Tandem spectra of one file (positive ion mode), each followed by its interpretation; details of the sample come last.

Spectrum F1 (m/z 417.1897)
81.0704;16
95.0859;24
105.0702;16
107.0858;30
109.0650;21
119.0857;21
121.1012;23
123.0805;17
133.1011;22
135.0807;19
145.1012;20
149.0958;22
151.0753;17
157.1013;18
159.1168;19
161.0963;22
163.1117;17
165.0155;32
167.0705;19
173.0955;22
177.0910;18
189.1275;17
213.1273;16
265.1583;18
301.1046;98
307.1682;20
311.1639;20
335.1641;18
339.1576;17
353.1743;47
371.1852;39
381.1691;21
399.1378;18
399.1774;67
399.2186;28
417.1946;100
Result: Neutral losses: 2 H2O to 381.1691, CH2O2 to 371.1852, CH2O2 + H2O to 353.1743. Fragments: 371.1852 C22H27O5+, 107.0858 C8H11+. The ion is C23H29O7+. Estimated probability 1.00. RT = 6.7 min

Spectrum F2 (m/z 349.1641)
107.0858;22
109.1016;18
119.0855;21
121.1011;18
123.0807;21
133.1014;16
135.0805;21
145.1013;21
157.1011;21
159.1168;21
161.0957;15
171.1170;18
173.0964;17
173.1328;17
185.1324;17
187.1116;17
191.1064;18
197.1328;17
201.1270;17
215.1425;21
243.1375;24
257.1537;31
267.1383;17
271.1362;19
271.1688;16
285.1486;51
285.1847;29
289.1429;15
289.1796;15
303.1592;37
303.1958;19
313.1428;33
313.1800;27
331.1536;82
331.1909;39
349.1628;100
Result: Neutral losses: H2O to 331.1536, CH2O2 to 303.1592, CH2O2 + H2O to 285.1486, C6H10O5 to 187.1116. By mass alone: 159.1168 C12H15+, 157.1011 C12H13+, 123.0807 C8H11O+, 119.0855 C9H11+, 107.0858 C8H11+. No confident formula. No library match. RT = 6.7 min

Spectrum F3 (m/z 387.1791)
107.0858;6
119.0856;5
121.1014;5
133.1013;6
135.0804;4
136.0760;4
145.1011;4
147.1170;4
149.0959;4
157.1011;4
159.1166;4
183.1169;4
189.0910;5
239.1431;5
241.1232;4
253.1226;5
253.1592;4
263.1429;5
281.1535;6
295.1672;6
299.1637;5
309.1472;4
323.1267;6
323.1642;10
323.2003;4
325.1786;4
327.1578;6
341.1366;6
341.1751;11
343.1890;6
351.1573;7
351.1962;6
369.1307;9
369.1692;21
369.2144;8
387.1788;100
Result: Neutral losses: H2O to 369.1692, CH2O2 to 341.1751, CH2O2 + H2O to 323.1642, C6H10O4 to 241.1232. Fragment formulas: 341.1751 C21H25O4+, 323.1642 C21H23O3+, 107.0858 C8H11+. Best ion formula, uncertain: C22H27O6+. Estimated probability 0.62. RT = 6.8 min

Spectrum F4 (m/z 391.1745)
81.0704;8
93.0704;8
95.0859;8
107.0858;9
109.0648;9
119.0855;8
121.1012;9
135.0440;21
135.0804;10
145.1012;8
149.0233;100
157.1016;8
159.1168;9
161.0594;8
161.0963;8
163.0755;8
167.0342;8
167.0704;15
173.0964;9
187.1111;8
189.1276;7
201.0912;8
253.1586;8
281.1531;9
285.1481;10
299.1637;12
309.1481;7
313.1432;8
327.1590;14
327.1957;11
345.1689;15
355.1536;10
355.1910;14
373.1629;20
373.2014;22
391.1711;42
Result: Neutral losses: CH2O2 + H2O to 327.1590. Ion C21H27O7+, likely [M+H]+ of C21H26O7; structure open. Estimated probability 0.76. RT = 6.8 min

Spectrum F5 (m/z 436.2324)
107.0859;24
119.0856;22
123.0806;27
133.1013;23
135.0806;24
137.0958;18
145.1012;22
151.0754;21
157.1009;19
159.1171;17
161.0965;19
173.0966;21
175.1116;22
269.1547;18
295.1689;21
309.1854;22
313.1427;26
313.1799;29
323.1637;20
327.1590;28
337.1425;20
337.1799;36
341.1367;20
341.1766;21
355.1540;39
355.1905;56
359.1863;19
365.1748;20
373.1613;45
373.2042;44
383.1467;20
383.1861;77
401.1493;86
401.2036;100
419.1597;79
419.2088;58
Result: Fragment formulas: 419.2088 C23H31O7+, 383.1861 C23H27O5+. Ion C23H34NO7+, likely [M+NH4]+ of C23H30O7; structure open. Estimated probability 0.93. RT = 6.8 min

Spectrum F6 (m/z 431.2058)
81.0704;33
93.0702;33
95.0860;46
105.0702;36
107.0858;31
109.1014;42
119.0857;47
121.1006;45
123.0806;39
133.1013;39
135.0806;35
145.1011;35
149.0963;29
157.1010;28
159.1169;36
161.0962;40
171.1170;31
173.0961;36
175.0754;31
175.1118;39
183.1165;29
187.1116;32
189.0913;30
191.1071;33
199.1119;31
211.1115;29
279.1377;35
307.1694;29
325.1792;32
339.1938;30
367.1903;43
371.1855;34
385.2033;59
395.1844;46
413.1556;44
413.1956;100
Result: Neutral losses: H2O to 413.1956, C2H4O2 to 371.1855, CH2O2 + H2O to 367.1903. By mass alone: 173.0961 C12H13O+, 123.0806 C8H11O+, 119.0857 C9H11+, 109.1014 C8H13+, 95.0860 C7H11+. No confident formula. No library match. RT = 6.8 min

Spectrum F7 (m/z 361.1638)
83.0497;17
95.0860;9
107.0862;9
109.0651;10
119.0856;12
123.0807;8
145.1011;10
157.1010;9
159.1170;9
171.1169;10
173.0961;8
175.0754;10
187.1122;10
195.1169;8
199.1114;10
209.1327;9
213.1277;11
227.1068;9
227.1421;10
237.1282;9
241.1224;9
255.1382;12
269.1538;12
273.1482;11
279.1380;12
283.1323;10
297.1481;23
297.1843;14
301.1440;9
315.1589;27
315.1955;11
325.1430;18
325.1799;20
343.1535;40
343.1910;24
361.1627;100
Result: Neutral losses: H2O to 343.1535, 2 H2O to 325.1430, CH2O2 to 315.1589, CH2O2 + H2O to 297.1481. By mass alone: 171.1169 C13H15+, 119.0856 C9H11+, 109.0651 C7H9O+, 107.0862 C8H11+, 83.0497 C5H7O+. No confident formula. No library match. RT = 6.9 min

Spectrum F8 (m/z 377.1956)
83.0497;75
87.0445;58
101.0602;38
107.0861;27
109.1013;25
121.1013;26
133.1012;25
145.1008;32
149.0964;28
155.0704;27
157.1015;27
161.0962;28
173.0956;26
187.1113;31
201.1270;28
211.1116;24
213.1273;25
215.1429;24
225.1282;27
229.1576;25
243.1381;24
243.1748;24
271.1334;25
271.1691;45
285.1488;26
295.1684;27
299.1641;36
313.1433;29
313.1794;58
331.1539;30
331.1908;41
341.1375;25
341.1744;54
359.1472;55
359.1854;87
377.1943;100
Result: Neutral losses: H2O to 359.1854, CH2O2 to 331.1908, C2H6O to 331.1539, C6H10O5 to 215.1429. By mass alone: 155.0704 C8H11O3+, 149.0964 C10H13O+, 101.0602 C5H9O2+, 87.0445 C4H7O2+, 83.0497 C5H7O+. No confident formula. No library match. RT = 6.9 min

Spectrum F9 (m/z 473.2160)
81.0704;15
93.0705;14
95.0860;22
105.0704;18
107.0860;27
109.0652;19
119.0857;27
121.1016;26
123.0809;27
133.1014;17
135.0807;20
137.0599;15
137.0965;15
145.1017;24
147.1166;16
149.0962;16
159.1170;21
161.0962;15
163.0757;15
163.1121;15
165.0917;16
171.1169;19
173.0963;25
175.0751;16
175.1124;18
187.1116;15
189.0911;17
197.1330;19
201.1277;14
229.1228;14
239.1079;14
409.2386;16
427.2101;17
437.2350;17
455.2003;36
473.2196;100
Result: Main product ions: 119.0857 C9H11+, 107.0860 C8H11+. The ion is C26H33O8+. Estimated probability 0.93. RT = 6.9 min

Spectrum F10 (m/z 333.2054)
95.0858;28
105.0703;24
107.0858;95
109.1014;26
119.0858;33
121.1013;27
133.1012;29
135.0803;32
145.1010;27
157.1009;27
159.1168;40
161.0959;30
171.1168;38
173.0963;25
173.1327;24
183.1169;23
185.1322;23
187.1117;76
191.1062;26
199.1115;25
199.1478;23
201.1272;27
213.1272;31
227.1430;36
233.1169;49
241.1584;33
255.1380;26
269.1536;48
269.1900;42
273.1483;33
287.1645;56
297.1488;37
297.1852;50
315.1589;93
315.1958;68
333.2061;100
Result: Neutral losses: H2O to 315.1958, 2 H2O to 297.1852, C2H6O to 287.1645, CH2O2 + H2O to 269.1900. Fragments: 315.1958 C20H27O3+, 187.1117 C13H15O+, 107.0858 C8H11+. Ion C20H29O4+, likely [M+H]+ of C20H28O4; structure open. Estimated probability 0.76. RT = 6.9 min

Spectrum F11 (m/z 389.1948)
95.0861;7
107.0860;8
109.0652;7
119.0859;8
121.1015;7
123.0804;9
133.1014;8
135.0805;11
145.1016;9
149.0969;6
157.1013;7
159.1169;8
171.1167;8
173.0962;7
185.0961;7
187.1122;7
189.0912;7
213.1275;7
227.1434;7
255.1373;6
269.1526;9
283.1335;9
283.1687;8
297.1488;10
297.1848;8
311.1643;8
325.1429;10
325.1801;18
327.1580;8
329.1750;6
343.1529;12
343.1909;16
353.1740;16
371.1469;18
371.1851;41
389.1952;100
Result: Neutral losses: H2O to 371.1851, 2 H2O to 353.1740, CH2O2 to 343.1909, CH2O2 + H2O to 325.1801. Fragment formulas: 371.1851 C22H27O5+, 325.1801 C21H25O3+. Ion C22H29O6+, likely [M+H]+ of C22H28O6; structure open. Estimated probability 0.77. RT = 6.9 min

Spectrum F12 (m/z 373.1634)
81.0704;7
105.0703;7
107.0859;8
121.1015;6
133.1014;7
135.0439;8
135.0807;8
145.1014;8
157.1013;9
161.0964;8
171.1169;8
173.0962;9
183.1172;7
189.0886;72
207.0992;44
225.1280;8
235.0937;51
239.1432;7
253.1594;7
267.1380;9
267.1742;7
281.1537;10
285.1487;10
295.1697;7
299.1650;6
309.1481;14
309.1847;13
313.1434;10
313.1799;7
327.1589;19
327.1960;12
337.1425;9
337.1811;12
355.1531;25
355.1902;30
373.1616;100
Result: Neutral losses: H2O to 355.1531, CH2O2 to 327.1589, C2H4O2 to 313.1434, CH2O2 + H2O to 309.1481. By mass alone: 171.1169 C13H15+, 157.1013 C12H13+, 107.0859 C8H11+, 105.0703 C8H9+, 81.0704 C6H9+. No confident formula. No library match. RT = 6.9 min

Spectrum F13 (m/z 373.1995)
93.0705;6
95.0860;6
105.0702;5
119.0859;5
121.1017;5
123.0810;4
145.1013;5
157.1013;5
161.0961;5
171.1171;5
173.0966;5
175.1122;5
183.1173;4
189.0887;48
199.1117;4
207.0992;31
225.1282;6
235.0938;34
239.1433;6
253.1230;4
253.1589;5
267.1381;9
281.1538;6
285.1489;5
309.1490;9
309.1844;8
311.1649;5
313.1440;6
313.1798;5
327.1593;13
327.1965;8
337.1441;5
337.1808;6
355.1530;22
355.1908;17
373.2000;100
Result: Neutral losses: H2O to 355.1908, C2H6O to 327.1593, C2H4O2 to 313.1798, CH2O2 + H2O to 309.1844. By mass alone: 171.1171 C13H15+, 157.1013 C12H13+, 119.0859 C9H11+, 95.0860 C7H11+, 93.0705 C7H9+. No confident formula. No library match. RT = 6.9 min

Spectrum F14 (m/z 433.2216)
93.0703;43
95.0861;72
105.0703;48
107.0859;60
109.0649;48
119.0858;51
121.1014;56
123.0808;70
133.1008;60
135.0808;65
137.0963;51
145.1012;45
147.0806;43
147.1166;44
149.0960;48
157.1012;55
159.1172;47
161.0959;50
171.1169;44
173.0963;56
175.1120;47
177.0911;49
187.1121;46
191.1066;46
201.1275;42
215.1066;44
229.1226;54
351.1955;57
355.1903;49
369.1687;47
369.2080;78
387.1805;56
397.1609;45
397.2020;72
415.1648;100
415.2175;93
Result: Neutral losses: 2 H2O to 397.2020, C2H6O to 387.1805, CH2O2 + H2O to 369.2080. Main product ions: 397.2020 C24H29O5+, 369.2080 C23H29O4+. Ion C24H33O7+, likely [M+H]+ of C24H32O7; structure open. Estimated probability 0.83. RT = 6.9 min

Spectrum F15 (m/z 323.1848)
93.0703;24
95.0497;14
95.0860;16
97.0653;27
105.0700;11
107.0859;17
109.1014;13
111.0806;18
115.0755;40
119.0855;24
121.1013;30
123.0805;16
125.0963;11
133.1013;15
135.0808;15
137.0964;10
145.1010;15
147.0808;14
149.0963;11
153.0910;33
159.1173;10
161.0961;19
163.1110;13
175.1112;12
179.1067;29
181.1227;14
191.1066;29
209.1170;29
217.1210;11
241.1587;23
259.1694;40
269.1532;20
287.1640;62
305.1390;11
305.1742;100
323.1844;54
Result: Neutral losses: H2O to 305.1742, 2 H2O to 287.1640, 3 H2O to 269.1532, CH2O2 + H2O to 259.1694. Ion C18H27O5+, likely [M+H]+ of C18H26O5; structure open. Estimated probability 0.72. RT = 7.0 min.
Possible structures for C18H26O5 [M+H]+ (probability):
- CC=CCC1C(=O)OC2OC3(C)CCC4C(C)CCC1C24OO3: 0.22
- C=C1COC2OC3OC4(C)CCC5C(C)CCC(C12C)C35OO4: 0.04
- none of these: 0.74

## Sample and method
Source given for the study: environmental samples
MS platform: Q Exactive
Preparation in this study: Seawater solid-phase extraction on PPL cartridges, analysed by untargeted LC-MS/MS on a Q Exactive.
Extract: PPL solid-phase extraction
Material: coastal sea water DOM
Title: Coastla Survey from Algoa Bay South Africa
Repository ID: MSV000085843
